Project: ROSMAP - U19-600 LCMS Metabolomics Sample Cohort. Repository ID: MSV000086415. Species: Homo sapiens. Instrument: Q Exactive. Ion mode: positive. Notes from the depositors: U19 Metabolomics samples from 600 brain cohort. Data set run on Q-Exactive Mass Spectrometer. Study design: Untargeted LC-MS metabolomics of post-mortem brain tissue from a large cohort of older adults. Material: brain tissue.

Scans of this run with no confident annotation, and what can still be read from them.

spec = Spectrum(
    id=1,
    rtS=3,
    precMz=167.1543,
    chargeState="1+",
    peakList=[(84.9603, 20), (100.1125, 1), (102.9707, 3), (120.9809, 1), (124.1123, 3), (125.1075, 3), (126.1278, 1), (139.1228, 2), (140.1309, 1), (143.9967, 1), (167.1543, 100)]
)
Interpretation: Ion formula probably C10H19N2+. The call may need more than this one scan.

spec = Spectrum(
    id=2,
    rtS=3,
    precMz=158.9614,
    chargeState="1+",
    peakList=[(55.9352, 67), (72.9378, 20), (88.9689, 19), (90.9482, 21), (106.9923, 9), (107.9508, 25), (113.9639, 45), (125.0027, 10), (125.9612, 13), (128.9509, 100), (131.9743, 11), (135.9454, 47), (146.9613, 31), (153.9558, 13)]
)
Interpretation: Likely inorganic or metal-containing ion.

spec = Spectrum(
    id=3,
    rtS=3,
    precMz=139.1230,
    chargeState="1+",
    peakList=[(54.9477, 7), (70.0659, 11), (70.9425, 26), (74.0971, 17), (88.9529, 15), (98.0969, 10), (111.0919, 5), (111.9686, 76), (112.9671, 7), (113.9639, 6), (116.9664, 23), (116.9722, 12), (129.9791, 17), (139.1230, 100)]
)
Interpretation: Ion formula probably C8H15N2+. This ion alone may not settle the call. Much of the strong signal is not assigned to this ion.

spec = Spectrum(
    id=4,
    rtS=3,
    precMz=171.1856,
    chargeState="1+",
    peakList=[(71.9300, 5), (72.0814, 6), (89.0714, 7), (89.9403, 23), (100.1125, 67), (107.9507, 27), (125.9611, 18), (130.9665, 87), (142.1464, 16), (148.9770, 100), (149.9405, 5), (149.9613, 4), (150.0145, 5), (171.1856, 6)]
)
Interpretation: Composition C10H23N2+; not identified further. A better scan would help confirm this. Much of the strong signal is not assigned to this ion.

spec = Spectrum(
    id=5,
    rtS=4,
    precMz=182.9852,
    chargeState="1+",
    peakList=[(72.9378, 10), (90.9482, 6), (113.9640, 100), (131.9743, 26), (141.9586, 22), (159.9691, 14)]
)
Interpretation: Likely inorganic or metal-containing ion.

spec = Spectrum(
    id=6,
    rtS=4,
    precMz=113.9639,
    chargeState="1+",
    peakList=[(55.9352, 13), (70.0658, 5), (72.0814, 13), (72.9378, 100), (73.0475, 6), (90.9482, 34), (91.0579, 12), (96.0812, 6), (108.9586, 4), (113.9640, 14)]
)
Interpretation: Probably not a sample metabolite as such: iron adduct ion, FeC2H4NO+.

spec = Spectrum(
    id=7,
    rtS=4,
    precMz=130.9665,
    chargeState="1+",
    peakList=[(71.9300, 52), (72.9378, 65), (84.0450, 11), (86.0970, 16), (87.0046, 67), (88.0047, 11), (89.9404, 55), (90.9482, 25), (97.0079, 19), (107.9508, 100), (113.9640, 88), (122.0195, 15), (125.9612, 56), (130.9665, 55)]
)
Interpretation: Probably not a sample metabolite as such: iron adduct ion, FeC2H5NO2+.

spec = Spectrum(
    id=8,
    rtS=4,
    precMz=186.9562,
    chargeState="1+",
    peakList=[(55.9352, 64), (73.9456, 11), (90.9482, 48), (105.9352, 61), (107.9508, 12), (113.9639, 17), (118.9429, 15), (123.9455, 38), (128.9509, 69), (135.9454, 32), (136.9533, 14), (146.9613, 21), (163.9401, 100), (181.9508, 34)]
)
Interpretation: Likely inorganic or metal-containing ion.

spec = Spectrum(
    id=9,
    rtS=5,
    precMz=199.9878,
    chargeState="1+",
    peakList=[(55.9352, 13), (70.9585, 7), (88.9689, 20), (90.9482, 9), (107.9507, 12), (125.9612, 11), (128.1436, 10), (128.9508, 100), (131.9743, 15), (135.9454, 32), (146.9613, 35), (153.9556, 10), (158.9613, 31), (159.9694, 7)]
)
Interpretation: Likely inorganic or metal-containing ion.

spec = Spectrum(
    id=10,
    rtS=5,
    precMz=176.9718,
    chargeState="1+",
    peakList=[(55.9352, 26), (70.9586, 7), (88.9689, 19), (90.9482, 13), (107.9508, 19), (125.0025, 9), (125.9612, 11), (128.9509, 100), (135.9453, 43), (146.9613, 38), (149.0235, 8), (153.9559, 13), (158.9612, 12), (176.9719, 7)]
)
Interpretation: Likely inorganic or metal-containing ion.

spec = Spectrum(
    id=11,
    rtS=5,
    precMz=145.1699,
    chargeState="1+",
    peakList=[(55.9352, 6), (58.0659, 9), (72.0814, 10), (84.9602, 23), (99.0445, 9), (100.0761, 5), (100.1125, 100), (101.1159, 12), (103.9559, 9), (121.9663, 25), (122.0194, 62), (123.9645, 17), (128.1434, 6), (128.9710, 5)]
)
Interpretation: C8H21N2+; most likely C8H20N2 as [M+H]+. No structure assigned. Much of the strong signal is not assigned to this ion.

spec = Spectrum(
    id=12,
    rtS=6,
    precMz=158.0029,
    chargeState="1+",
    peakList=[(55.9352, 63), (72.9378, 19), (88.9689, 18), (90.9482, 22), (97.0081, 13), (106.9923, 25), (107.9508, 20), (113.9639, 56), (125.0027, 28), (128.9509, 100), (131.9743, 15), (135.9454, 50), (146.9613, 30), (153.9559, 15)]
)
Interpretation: Likely inorganic or metal-containing ion.

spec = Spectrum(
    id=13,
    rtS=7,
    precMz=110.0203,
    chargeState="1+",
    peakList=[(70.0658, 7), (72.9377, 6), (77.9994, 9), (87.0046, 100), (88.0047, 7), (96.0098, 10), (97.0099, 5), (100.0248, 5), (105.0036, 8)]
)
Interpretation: Probably not a sample metabolite as such: magnesium adduct ion, MgC2H4N3O+. A better scan would help confirm this.

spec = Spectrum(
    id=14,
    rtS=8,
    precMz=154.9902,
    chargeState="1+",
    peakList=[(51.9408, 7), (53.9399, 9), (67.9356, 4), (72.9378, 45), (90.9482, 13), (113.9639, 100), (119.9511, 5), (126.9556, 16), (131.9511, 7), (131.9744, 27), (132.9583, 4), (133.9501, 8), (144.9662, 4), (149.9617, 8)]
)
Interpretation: Likely inorganic or metal-containing ion.

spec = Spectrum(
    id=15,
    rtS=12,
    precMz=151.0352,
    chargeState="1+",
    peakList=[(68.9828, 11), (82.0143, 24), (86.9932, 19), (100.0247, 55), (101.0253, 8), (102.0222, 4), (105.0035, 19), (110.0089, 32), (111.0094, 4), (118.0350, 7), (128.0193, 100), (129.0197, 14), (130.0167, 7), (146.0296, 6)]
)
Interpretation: Probably not a sample metabolite as such: magnesium adduct ion, MgC5H7N2O2+.

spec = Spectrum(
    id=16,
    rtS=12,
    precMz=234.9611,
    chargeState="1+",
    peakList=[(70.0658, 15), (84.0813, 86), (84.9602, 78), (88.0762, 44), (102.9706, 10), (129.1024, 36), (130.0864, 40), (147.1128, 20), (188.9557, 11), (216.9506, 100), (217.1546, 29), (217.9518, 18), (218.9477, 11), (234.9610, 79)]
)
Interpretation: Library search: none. No formula scored well. Losses from the precursor: H2O to 216.9506, CH2O2 to 188.9557.

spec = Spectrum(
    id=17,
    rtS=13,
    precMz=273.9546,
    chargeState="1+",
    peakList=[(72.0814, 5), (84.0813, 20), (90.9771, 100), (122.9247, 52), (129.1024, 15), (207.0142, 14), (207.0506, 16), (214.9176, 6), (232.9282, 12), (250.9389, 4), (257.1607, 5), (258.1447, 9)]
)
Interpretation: Likely inorganic or metal-containing ion. A better scan would help confirm this.

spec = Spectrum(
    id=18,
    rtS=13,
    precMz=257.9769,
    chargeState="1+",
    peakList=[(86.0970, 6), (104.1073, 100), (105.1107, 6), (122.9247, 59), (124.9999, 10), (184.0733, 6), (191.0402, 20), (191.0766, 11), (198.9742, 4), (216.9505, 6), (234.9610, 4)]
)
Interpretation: Likely inorganic or metal-containing ion. A better scan would help confirm this.

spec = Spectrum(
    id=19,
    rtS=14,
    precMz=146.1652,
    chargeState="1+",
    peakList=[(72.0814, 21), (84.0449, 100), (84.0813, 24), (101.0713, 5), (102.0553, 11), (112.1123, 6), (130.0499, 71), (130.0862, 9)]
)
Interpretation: Composition C7H20N3+; not identified further. Much of the strong signal is not assigned to this ion.

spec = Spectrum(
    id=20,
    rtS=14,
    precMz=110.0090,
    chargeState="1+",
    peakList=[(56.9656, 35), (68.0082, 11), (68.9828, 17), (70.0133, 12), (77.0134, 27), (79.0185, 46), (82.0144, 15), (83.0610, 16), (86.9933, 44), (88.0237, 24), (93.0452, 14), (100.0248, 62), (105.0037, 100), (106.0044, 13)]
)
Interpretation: Probably not a sample metabolite as such: magnesium adduct ion, MgC3H4NO2+.

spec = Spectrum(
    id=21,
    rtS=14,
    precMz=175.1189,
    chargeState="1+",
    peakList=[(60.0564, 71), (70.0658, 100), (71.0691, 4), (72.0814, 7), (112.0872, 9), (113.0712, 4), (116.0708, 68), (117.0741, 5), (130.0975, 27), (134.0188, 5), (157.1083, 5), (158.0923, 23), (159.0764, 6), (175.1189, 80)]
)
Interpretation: [M+H]+ of C6H14N4O2; best candidate, uncertain: Arginine, NC(N)=NCCCC(N)C(=O)O. Class: Carboxylic acids and derivatives.
Ranked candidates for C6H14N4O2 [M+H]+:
  Arginine, NC(N)=NCCCC(N)C(=O)O 0.69
  something else 0.31
Peaks:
  m/z 70.0658 C4H8N+
  m/z 72.0814 C4H10N+
  m/z 112.0872 C5H10N3+ loss of CH5NO2
  m/z 113.0712 C5H9N2O+ loss of CH6N2O
  m/z 116.0708 C5H10NO2+ loss of CH5N3
  m/z 130.0975 C5H12N3O+ loss of CH3NO
  m/z 157.1083 C6H13N4O+ loss of H2O
  m/z 158.0923 C6H12N3O2+ loss of NH3
  m/z 175.1189 precursor

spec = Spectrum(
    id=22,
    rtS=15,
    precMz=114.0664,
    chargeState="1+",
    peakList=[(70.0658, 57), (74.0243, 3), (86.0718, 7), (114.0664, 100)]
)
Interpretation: Composition C4H8N3O+; not identified further.

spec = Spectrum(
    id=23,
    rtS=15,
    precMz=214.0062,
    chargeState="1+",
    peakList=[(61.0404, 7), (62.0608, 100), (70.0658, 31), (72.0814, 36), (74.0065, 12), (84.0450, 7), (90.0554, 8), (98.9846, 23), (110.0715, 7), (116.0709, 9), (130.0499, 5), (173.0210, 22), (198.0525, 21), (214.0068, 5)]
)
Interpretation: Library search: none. No formula scored well.

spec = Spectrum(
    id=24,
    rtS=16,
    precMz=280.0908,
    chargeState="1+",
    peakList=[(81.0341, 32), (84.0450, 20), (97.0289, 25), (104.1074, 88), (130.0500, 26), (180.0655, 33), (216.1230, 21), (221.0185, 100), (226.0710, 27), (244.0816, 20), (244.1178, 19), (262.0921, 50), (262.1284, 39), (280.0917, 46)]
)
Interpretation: [M+Na]+ of C8H20NO6P; best candidate, uncertain: Glycero-3-phosphocholine, C[N+](C)(C)CCOP(=O)([O-])OCC(O)CO.
Ranked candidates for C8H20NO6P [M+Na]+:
  Glycero-3-phosphocholine, C[N+](C)(C)CCOP(=O)([O-])OCC(O)CO 0.58
  something else 0.42
Peaks:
  m/z 81.0341 C5H5O+
  m/z 84.0450 C4H6NO+
  m/z 97.0289 C5H5O2+
  m/z 104.1074 C5H14NO+
  m/z 130.0500 C5H8NO3+
  m/z 221.0185 C5H11NaO6P+ loss of C3H9N
  m/z 280.0917 precursor

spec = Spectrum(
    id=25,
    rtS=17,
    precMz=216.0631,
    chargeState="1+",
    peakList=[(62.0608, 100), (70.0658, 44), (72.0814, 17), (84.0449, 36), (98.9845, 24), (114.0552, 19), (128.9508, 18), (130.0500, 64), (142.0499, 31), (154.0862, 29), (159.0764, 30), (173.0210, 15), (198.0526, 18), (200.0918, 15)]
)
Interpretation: [M+H]+ of C5H14NO6P, probably glycerol-3-phosphoethanolamine, NCCOP(=O)(O)OCC(O)CO.
Ranked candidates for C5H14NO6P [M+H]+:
  glycerol-3-phosphoethanolamine, NCCOP(=O)(O)OCC(O)CO 0.88
  something else 0.12
Peaks:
  m/z 62.0608 C2H8NO+
  m/z 70.0658 C4H8N+
  m/z 72.0814 C4H10N+
  m/z 84.0449 C4H6NO+
  m/z 98.9845 H4O4P+
  m/z 114.0552 C5H8NO2+
  m/z 130.0500 C5H8NO3+ loss of H7O3P
  m/z 173.0210 C3H10O6P+ loss of C2H5N
  m/z 198.0526 C5H13NO5P+ loss of H2O

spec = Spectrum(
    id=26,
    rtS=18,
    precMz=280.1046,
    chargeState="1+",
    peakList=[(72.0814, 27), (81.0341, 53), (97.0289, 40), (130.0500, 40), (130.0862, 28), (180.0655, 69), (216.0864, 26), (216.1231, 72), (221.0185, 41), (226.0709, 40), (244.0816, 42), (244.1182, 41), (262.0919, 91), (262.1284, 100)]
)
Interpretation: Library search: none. No formula scored well. Low-mass fragments fit 130.0862 C6H12NO2+, 130.0500 C5H8NO3+, 97.0289 C5H5O2+, 81.0341 C5H5O+.

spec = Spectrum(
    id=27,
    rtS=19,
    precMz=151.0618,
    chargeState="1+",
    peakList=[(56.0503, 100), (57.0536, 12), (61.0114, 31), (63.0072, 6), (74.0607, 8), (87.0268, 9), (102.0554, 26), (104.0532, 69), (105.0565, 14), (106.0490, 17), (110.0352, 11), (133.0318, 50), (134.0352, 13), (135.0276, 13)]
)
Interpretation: Ion formula probably C6H7N4O+. Much of the strong signal is not assigned to this ion.

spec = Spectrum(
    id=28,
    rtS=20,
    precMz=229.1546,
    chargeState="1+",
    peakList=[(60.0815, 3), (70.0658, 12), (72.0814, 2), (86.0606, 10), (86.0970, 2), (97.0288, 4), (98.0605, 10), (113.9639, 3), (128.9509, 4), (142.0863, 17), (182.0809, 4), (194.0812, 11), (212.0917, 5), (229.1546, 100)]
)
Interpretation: [M]+ of C11H21N2O3, probably Tmap, CC(C(=O)N1CCCC1C(=O)[O-])[N+](C)(C)C.
Ranked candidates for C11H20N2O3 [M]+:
  Tmap, CC(C(=O)N1CCCC1C(=O)[O-])[N+](C)(C)C 0.76
  something else 0.24
Peaks:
  m/z 60.0815 C3H10N+ protonated trimethylamine
  m/z 70.0658 C4H8N+ pyrrolinium (proline/pyrrolidine immonium)
  m/z 72.0814 C4H10N+
  m/z 86.0606 C4H8NO+
  m/z 86.0970 C5H12N+
  m/z 97.0288 C5H5O2+
  m/z 98.0605 C5H8NO+
  m/z 142.0863 C7H12NO2+ loss of C4H9NO
  m/z 229.1546 precursor

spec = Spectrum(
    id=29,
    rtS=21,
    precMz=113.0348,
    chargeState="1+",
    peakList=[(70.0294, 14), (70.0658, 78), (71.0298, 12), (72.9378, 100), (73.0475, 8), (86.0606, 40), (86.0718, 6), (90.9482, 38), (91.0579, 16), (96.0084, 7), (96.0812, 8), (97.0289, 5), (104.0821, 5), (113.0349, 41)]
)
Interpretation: Ion formula probably C4H5N2O2+. Much of the strong signal is not assigned to this ion.
